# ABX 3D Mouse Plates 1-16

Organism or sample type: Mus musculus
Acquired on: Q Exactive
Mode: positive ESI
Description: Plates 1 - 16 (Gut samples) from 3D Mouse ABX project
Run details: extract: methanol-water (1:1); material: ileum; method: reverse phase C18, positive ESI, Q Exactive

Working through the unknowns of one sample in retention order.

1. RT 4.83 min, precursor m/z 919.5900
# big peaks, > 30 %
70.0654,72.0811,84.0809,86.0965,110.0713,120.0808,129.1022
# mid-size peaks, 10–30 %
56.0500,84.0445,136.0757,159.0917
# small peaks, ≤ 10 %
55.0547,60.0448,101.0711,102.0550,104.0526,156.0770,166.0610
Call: By mass alone: 129.1022 C6H13N2O+, 110.0713 C5H8N3+, 86.0965 C5H12N+, 84.0809 C5H10N+, 72.0811 C4H10N+. No confident formula. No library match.

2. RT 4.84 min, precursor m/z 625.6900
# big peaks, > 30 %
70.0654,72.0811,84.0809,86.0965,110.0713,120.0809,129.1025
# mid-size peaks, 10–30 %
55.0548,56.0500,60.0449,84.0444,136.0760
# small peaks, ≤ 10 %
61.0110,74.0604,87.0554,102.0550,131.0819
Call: By mass alone: 120.0809 C8H10N+, 110.0713 C5H8N3+, 86.0965 C5H12N+, 72.0811 C4H10N+, 70.0654 C4H8N+. No confident formula. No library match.

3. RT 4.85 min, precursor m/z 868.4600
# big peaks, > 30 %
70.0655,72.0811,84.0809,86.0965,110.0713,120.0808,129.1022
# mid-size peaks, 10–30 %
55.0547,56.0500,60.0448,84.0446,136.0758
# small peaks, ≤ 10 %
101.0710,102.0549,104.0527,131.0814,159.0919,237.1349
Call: By mass alone: 120.0808 C8H10N+, 110.0713 C5H8N3+, 86.0965 C5H12N+, 84.0809 C5H10N+, 72.0811 C4H10N+. No confident formula. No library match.

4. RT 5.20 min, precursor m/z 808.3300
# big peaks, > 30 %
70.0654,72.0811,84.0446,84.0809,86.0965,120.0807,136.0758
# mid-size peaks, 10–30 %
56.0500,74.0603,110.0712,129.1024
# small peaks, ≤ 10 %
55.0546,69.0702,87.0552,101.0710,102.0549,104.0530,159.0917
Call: By mass alone: 120.0807 C8H10N+, 86.0965 C5H12N+, 84.0809 C5H10N+, 72.0811 C4H10N+, 70.0654 C4H8N+. No confident formula. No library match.

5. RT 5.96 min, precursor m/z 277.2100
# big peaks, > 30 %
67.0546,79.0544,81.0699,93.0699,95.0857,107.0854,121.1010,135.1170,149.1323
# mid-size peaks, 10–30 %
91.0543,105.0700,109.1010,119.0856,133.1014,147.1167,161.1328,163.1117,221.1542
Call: By mass alone: 67.0546 C5H7+. No confident formula. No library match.

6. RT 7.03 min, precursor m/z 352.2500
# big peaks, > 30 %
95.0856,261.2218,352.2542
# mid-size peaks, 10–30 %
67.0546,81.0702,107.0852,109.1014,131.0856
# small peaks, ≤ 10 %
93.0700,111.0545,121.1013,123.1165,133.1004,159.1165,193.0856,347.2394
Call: By mass alone: 131.0856 C10H11+, 109.1014 C8H13+, 95.0856 C7H11+, 81.0702 C6H9+, 67.0546 C5H7+. No confident formula. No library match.

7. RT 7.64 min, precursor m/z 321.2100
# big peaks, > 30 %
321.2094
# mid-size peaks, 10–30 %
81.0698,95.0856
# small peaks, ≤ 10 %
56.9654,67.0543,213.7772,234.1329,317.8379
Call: By mass alone: 95.0856 C7H11+, 81.0698 C6H9+, 67.0543 C5H7+. Formula candidates: C16H33O4S+ (55% of fragment height). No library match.

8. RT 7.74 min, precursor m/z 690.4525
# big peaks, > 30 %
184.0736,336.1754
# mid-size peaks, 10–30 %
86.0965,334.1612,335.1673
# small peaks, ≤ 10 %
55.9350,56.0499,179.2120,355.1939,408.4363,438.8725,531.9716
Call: By mass alone: 86.0965 C5H12N+. Formula candidates: C37H65NNaO9+ (72% of fragment height). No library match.

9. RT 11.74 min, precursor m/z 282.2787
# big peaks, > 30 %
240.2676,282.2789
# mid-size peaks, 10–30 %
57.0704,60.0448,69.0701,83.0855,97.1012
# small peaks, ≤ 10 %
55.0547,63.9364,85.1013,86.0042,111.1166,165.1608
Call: Losses from the precursor: C2H2O to 240.2676. Ion formula C18H36NO+; adduct and structure open.
Ranked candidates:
  N-[(E)-hexadec-2-enyl]acetamide, CCCCCCCCCCCCCC=CCNC(C)=O as [M+H]+ 0.44
  N-[(2S,3R)-3-hydroxyhexadecan-2-yl]acetamide, CCCCCCCCCCCCCC(O)C(C)NC(C)=O as [M+H-H2O]+ 0.08
  other 0.48
